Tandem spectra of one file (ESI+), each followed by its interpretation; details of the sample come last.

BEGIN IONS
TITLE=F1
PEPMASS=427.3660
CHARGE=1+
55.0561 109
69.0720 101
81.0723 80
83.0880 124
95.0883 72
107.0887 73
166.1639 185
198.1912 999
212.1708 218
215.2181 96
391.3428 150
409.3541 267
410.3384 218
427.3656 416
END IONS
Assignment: Precursor loses NH3 to 410.3384, H2O to 409.3541. RT = 385 s

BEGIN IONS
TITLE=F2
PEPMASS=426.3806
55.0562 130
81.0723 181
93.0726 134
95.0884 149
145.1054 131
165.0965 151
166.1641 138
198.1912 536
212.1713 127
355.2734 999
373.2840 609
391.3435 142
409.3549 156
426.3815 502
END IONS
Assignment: Precursor loses NH3 to 409.3549, H2O + NH3 to 391.3435. RT = 360 s

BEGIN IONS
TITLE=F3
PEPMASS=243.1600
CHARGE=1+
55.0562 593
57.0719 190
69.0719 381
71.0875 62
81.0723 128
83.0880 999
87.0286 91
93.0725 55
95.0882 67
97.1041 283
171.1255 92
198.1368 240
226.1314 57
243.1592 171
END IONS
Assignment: Tentative composition C13H23O4+. This ion alone may not settle the call. Some main peaks are unassigned, so the spectrum may be mixed. RT = 364 s

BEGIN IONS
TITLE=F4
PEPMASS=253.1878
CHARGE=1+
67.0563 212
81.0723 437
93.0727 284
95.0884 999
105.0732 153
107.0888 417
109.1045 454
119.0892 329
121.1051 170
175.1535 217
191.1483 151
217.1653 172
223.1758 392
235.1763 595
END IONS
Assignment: Precursor loses H2O to 235.1763, 2 H2O to 217.1653. RT = 243 s

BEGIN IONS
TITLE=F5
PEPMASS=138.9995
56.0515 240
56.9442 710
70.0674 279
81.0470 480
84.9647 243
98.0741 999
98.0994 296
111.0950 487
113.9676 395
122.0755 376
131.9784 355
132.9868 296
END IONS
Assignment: Likely inorganic or metal-containing ion. A better scan would help confirm this. Confidence 0.78. RT = 567 s

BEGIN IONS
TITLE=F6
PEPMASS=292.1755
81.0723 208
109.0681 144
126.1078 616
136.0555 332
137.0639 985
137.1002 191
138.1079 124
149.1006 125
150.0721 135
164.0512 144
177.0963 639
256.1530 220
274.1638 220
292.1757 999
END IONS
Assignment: Precursor loses H2O to 274.1638, 2 H2O to 256.1530. RT = 367 s

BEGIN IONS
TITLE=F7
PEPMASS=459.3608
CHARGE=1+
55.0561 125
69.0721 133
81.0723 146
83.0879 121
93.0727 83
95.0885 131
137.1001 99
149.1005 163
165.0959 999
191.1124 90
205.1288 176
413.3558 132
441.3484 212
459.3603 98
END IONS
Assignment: Precursor loses H2O to 441.3484, CH2O2 to 413.3558. RT = 520 s

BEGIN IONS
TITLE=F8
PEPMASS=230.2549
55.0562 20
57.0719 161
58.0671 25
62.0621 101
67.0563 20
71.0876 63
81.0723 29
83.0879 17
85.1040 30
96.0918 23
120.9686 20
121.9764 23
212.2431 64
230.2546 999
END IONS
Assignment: Precursor loses H2O to 212.2431. RT = 362 s

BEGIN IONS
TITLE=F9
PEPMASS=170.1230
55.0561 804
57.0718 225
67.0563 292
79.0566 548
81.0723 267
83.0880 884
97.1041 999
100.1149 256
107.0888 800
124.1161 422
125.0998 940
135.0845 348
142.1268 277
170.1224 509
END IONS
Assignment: Precursor loses CO to 142.1268. RT = 242 s

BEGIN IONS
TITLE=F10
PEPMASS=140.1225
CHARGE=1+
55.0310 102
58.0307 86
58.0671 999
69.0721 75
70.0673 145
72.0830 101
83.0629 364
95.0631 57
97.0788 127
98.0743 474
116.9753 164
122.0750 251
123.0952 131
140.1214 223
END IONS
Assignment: Precursor loses NH3 to 123.0952, C3H6 to 98.0743. RT = 571 s

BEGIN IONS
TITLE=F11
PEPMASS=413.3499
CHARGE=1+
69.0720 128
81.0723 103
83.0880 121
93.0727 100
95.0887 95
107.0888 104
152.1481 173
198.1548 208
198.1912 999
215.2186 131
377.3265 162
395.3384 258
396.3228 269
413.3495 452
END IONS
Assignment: Precursor loses NH3 to 396.3228, H2O to 395.3384. Tentative composition C25H46N2NaO+. This ion alone may not settle the call. Some main peaks are unassigned, so the spectrum may be mixed. RT = 370 s

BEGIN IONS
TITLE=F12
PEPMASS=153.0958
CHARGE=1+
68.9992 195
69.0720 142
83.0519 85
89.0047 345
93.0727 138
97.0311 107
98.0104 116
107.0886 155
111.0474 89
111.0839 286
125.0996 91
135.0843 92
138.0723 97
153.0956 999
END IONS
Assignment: Precursor loses H2O to 135.0843, CO to 125.0996, C2H2O to 111.0839. RT = 289 s

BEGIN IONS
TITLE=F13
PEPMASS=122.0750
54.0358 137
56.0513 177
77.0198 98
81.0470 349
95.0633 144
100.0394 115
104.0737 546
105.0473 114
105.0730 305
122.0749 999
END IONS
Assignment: Precursor loses NH3 to 105.0473, HCN to 95.0633. RT = 564 s

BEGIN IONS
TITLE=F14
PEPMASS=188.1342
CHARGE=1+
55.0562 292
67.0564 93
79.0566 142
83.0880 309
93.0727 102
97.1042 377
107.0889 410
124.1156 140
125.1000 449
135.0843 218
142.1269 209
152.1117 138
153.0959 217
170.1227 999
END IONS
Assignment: Precursor loses H2O to 170.1227, H2O + NH3 to 153.0959, 2 H2O to 152.1117. RT = 242 s

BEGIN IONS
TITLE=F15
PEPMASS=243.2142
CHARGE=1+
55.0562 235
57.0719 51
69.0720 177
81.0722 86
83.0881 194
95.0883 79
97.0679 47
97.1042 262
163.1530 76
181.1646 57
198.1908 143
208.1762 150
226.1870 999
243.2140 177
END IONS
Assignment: Precursor loses NH3 to 226.1870, H2O + NH3 to 208.1762. RT = 310 s

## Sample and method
Organism: Mus musculus
Acquired on: Q Exactive
Dataset: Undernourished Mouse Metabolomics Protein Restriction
